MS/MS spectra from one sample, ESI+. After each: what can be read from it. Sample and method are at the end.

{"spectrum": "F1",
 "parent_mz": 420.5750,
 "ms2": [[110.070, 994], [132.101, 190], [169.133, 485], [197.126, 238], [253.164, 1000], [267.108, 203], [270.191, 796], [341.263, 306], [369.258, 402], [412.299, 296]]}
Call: No confident formula. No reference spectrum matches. RT 205 s.

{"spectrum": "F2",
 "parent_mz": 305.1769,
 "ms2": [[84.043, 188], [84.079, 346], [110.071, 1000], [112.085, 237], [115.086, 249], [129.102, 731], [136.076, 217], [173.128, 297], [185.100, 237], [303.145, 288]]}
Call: By mass alone: 84.079 C5H10N+. Commonly read as 84.079 (lysine or pipecolate immonium), though other structures fit. No confident formula. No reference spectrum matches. RT 160 s.

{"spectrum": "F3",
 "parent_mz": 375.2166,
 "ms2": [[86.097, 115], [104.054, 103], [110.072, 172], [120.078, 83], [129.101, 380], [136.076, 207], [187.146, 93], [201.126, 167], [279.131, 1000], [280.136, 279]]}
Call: By mass alone: 136.076 C8H10NO+, 86.097 C5H12N+. Commonly read as 136.076 (tyrosine immonium), though other structures fit. No confident formula. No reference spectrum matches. RT 158 s.

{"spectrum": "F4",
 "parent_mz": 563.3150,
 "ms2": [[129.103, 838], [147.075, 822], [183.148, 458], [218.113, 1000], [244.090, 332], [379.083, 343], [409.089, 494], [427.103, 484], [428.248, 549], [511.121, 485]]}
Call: By mass alone: 147.075 C5H11N2O3+. No confident formula. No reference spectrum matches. RT 204 s.

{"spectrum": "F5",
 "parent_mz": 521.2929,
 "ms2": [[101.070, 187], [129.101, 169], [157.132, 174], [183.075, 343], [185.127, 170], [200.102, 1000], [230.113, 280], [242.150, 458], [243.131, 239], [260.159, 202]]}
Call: By mass alone: 101.070 C4H9N2O+. No confident formula. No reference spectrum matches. RT 180 s.

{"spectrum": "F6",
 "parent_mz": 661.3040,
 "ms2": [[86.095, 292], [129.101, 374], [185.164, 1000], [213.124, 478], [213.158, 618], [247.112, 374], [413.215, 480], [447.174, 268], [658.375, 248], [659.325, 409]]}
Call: Ion formula probably C30H46N4NaO11+. Another ion of the same compound would help confirm this. RT 198 s.
Fragment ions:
- 86.095 = C5H12N+
- 185.164 = C10H21N2O+
- 247.112 = C18H15O+

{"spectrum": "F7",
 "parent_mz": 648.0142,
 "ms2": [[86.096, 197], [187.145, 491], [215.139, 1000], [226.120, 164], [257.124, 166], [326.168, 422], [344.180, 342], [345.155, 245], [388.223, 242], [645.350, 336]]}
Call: By mass alone: 86.096 C5H12N+. Commonly read as 86.096 (leucine or isoleucine immonium), though other structures fit. No confident formula. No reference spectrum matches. RT 178 s.

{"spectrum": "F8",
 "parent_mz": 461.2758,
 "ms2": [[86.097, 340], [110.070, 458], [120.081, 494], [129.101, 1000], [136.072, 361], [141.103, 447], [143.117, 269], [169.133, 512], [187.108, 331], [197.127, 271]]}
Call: By mass alone: 141.103 C7H13N2O+, 120.081 C8H10N+, 86.097 C5H12N+. Commonly read as 120.081 (phenylalanine immonium), 86.097 (leucine or isoleucine immonium), though other structures fit. Formula candidates: C24H37N4O5+ (score 0.09, explains 88%). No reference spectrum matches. RT 205 s.

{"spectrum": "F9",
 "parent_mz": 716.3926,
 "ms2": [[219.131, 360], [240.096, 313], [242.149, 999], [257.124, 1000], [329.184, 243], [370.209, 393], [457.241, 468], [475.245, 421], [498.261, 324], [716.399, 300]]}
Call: No confident formula. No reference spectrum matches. RT 178 s.

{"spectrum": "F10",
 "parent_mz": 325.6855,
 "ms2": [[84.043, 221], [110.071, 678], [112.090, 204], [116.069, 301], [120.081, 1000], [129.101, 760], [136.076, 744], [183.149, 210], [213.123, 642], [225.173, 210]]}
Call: By mass alone: 120.081 C8H10N+, 116.069 C5H10NO2+. Commonly read as 120.081 (phenylalanine immonium), though other structures fit. No confident formula. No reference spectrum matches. RT 170 s.

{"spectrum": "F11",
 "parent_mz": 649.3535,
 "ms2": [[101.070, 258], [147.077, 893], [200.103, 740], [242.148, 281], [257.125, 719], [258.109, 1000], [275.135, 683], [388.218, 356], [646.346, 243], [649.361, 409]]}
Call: By mass alone: 101.070 C4H9N2O+. No confident formula. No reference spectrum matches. RT 171 s.

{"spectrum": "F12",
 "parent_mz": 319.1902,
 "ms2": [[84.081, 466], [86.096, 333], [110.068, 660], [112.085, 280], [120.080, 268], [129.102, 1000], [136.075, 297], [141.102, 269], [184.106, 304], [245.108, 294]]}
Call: By mass alone: 86.096 C5H12N+, 84.081 C5H10N+. Commonly read as 86.096 (leucine or isoleucine immonium), 84.081 (lysine or pipecolate immonium), though other structures fit. No confident formula. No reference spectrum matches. RT 162 s.

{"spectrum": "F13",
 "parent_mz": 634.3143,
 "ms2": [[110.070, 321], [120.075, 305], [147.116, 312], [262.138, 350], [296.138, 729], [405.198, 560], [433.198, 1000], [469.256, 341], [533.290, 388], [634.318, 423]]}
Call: Ion formula probably C29H44N7O9+. This scan alone may not settle the call. RT 188 s.
Fragment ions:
- 110.070 = C5H8N3+
- 147.116 = C11H15+
- 262.138 = C10H20N3O5+
- 296.138 = C17H18N3O2+
- 634.318 = C29H44N7O9+ precursor

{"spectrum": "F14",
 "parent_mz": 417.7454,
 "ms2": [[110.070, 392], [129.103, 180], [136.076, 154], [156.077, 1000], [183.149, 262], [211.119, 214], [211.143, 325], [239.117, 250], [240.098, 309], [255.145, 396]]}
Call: No confident formula. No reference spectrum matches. RT 199 s.

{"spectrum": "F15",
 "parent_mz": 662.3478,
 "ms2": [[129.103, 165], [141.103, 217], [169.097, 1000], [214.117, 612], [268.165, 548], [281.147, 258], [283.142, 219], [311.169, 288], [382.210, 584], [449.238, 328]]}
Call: By mass alone: 141.103 C7H13N2O+. No confident formula. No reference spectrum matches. RT 189 s.

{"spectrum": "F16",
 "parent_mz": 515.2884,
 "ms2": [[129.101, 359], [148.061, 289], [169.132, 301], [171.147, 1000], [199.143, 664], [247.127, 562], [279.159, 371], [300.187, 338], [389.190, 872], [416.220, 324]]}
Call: No confident formula. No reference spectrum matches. RT 183 s.

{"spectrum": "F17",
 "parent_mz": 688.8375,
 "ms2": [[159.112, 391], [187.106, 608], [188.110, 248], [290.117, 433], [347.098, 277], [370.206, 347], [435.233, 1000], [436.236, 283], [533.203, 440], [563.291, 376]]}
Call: No confident formula. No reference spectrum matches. RT 201 s.

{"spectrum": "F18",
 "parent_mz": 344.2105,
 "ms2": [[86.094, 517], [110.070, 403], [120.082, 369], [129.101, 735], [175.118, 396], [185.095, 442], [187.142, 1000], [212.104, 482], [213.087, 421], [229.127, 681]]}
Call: By mass alone: 120.082 C8H10N+. Commonly read as 120.082 (phenylalanine immonium), though other structures fit. No confident formula. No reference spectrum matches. RT 164 s.

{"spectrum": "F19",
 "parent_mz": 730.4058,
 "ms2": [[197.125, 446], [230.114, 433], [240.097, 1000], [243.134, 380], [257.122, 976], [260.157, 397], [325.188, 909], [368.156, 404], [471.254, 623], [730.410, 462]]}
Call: No confident formula. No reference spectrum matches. RT 182 s.

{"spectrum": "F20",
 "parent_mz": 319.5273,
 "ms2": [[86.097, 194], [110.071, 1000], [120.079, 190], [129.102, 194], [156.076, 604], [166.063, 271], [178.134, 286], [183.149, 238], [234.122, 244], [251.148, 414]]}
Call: By mass alone: 86.097 C5H12N+. Commonly read as 86.097 (leucine or isoleucine immonium), though other structures fit. No confident formula. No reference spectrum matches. RT 199 s.

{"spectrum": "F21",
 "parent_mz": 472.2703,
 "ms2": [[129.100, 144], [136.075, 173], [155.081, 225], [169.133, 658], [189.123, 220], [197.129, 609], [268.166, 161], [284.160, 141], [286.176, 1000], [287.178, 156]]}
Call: No confident formula. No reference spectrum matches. RT 157 s.

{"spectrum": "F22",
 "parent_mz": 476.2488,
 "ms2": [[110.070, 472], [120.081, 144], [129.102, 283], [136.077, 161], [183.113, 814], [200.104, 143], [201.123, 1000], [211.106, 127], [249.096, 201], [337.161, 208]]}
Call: By mass alone: 136.077 C8H10NO+, 120.081 C8H10N+. Commonly read as 136.077 (tyrosine immonium), though other structures fit. No confident formula. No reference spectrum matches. RT 175 s.

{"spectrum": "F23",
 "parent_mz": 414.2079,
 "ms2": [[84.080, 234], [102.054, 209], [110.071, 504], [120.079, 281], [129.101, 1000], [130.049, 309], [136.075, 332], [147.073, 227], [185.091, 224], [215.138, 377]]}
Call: By mass alone: 130.049 C5H8NO3+, 102.054 C4H8NO2+, 84.080 C5H10N+. Commonly read as 84.080 (lysine or pipecolate immonium), though other structures fit. No confident formula. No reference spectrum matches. RT 177 s.

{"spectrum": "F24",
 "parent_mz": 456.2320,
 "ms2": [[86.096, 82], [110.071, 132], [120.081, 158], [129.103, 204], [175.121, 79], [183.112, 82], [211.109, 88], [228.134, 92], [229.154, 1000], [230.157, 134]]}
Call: By mass alone: 120.081 C8H10N+, 86.096 C5H12N+. Commonly read as 120.081 (phenylalanine immonium), though other structures fit. No confident formula. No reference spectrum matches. RT 200 s.

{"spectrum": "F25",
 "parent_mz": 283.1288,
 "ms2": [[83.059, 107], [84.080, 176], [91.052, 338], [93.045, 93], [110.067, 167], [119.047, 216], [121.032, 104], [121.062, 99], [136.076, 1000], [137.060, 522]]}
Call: Ion C13H19N2O5+, likely [M+H]+ of C13H18N2O5; structure open. Likely class: Carboxylic acids and derivatives. RT 154 s.
Fragment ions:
- 83.059 = C4H7N2+
- 84.080 = C5H10N+
- 93.045 = C5H5N2+
- 121.062 = C3H9N2O3+
- 136.076 = C8H10NO+
- 137.060 = C8H9O2+
Chance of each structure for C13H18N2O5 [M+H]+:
- tyrosylthreonine, CC(O)C(NC(=O)C(N)Cc1ccc(O)cc1)C(=O)O (0.10)
- something else (0.90)

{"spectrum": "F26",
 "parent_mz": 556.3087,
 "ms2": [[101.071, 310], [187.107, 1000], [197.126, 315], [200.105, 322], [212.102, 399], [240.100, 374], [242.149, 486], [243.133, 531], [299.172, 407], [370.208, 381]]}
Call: By mass alone: 101.071 C4H9N2O+. No confident formula. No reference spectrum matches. RT 168 s.

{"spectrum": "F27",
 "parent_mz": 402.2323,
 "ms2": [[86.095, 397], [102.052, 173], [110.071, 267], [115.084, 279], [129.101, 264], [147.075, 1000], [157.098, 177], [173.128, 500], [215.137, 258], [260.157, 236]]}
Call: By mass alone: 147.075 C5H11N2O3+, 86.095 C5H12N+. Commonly read as 86.095 (leucine or isoleucine immonium), though other structures fit. No confident formula. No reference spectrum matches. RT 155 s.

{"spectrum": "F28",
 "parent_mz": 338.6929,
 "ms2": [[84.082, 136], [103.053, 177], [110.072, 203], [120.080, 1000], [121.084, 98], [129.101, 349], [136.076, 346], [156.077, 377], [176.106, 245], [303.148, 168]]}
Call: By mass alone: 120.080 C8H10N+. Commonly read as 120.080 (phenylalanine immonium), though other structures fit. No confident formula. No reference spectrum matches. RT 170 s.

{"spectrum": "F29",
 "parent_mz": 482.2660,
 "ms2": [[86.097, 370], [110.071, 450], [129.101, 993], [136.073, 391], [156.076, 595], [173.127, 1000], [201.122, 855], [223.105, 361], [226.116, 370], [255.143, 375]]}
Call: By mass alone: 86.097 C5H12N+. Commonly read as 86.097 (leucine or isoleucine immonium), though other structures fit. No confident formula. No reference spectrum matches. RT 199 s.

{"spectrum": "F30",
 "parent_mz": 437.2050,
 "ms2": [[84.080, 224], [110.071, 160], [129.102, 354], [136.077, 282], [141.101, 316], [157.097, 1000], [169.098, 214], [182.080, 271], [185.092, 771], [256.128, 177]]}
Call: By mass alone: 136.077 C8H10NO+, 84.080 C5H10N+. Commonly read as 136.077 (tyrosine immonium), 84.080 (lysine or pipecolate immonium), though other structures fit. No confident formula. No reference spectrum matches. RT 155 s.

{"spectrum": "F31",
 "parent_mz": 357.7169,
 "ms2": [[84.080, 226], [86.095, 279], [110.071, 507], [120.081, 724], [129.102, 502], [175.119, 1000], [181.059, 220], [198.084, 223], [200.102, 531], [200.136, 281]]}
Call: By mass alone: 120.081 C8H10N+, 86.095 C5H12N+, 84.080 C5H10N+. Commonly read as 120.081 (phenylalanine immonium), 86.095 (leucine or isoleucine immonium), 84.080 (lysine or pipecolate immonium), though other structures fit. No confident formula. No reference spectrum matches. RT 157 s.

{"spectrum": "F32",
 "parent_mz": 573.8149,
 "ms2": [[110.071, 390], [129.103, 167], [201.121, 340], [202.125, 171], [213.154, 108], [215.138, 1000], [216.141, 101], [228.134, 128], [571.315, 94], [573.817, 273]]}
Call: No confident formula. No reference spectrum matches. RT 182 s.

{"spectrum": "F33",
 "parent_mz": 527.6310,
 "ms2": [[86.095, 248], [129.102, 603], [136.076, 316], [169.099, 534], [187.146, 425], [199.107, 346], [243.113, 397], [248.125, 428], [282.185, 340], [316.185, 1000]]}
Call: By mass alone: 136.076 C8H10NO+. Commonly read as 136.076 (tyrosine immonium), though other structures fit. No confident formula. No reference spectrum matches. RT 169 s.

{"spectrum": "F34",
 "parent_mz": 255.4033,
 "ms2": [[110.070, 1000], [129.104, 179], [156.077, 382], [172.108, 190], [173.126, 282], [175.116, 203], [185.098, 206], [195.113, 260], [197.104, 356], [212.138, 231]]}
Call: No confident formula. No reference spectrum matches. RT 155 s.

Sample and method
Sample origin: Mus musculus
MS platform: maXis
Extract: methanol-water (7:3)
Health: healthy
Method: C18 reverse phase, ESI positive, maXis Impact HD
Material: stomach
Background: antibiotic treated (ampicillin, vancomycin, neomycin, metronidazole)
Treatment: gavage of Taurocholic acid
Project: Antibiotic Mice All Tissue
